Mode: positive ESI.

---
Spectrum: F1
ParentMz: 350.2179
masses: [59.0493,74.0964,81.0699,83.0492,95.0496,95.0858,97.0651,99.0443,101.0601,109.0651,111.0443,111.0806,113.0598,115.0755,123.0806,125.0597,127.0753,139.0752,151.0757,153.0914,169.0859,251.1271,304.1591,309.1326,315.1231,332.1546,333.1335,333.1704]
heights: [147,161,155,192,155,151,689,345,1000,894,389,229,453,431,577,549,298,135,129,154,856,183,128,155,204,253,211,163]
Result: C16H32NO7+; most likely C16H28O7 as [M+NH4]+. No structure assigned. Estimated probability 0.89. Observed at 262 s.
Fragment ions: m/z 59.0493 C3H7O+; m/z 81.0699 C6H9+; m/z 83.0492 C5H7O+; m/z 95.0496 C6H7O+; m/z 95.0858 C7H11+; m/z 97.0651 C6H9O+; m/z 99.0443 C5H7O2+; m/z 101.0601 C5H9O2+; m/z 109.0651 C7H9O+; m/z 111.0443 C6H7O2+; m/z 111.0806 C7H11O+; m/z 113.0598 C6H9O2+; m/z 115.0755 C6H11O2+; m/z 123.0806 C8H11O+; m/z 125.0597 C7H9O2+; m/z 127.0753 C7H11O2+; m/z 139.0752 C8H11O2+; m/z 151.0757 C9H11O2+; m/z 153.0914 C9H13O2+; m/z 169.0859 C9H13O3+; m/z 251.1271 C14H19O4+ (loss of C2H13NO3)

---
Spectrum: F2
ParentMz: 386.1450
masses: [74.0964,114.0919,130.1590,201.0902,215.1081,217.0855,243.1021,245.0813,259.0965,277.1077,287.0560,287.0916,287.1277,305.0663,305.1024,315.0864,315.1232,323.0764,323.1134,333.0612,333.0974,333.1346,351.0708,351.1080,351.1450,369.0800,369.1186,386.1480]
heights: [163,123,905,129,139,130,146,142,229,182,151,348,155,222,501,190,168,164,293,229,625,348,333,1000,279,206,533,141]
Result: C17H24NO9+; most likely C17H20O9 as [M+NH4]+. No structure assigned. Estimated probability 0.87. Observed at 178 s.
Fragment ions: m/z 201.0902 C13H13O2+; m/z 217.0855 C13H13O3+; m/z 243.1021 C15H15O3+; m/z 245.0813 C14H13O4+; m/z 259.0965 C15H15O4+; m/z 277.1077 C15H17O5+; m/z 287.0560 C15H11O6+ (loss of C2H13NO3); m/z 287.0916 C16H15O5+ (loss of CH9NO4); m/z 305.0663 C15H13O7+ (loss of C2H11NO2); m/z 305.1024 C16H17O6+ (loss of CH7NO3); m/z 315.0864 C17H15O6+ (loss of H9NO3); m/z 323.0764 C15H15O8+ (loss of C2H9NO); m/z 323.1134 C16H19O7+ (loss of CH5NO2); m/z 333.0974 C17H17O7+ (loss of 2 H2O + NH3); m/z 351.1080 C17H19O8+ (loss of H2O + NH3); m/z 369.1186 C17H21O9+ (loss of NH3); m/z 386.1480 C17H24NO9+ precursor

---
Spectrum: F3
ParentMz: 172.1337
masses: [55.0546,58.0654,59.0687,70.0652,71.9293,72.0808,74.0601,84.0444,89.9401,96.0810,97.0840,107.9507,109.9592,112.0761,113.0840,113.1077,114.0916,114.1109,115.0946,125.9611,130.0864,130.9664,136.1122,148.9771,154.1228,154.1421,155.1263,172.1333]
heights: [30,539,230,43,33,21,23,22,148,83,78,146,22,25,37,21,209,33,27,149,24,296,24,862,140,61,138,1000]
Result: Ion formula C9H18NO2+; adduct and structure open. This scan alone may not settle the call. Observed at 65 s.

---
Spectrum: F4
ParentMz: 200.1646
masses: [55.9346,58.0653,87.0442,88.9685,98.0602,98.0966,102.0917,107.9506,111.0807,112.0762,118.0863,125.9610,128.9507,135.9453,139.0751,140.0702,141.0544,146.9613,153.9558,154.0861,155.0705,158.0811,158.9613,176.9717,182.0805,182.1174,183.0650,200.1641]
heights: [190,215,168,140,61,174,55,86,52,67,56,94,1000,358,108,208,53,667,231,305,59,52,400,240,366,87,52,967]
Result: Ion formula probably C11H22NO2+. Much of the strong signal is not assigned to this ion. Observed at 170 s.

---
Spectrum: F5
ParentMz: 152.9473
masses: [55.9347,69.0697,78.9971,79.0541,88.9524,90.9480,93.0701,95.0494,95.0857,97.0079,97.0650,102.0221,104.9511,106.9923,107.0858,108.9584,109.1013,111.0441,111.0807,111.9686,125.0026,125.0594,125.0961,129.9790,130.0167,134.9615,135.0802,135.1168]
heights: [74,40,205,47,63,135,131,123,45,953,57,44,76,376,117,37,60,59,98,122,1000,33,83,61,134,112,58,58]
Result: No confident formula. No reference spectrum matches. Observed at 44 s.

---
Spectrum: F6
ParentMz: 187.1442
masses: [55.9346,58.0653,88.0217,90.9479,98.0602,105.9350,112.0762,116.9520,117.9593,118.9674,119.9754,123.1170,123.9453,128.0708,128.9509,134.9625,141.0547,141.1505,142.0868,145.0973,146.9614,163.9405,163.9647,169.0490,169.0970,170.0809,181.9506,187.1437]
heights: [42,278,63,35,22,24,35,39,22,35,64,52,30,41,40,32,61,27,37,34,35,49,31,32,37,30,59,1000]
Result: Ion formula probably C9H19N2O2+. This spectrum alone may not be enough to confirm it. Observed at 131 s.

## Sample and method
Organism listed for the study: Cyanobacteria
MS platform: Q Exactive
Study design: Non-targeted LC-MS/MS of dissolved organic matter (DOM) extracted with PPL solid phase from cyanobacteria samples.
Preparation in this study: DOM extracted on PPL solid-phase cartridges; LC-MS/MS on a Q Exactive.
Material: dissolved organic matter PPL extract
Extract: PPL solid phase extraction
Project: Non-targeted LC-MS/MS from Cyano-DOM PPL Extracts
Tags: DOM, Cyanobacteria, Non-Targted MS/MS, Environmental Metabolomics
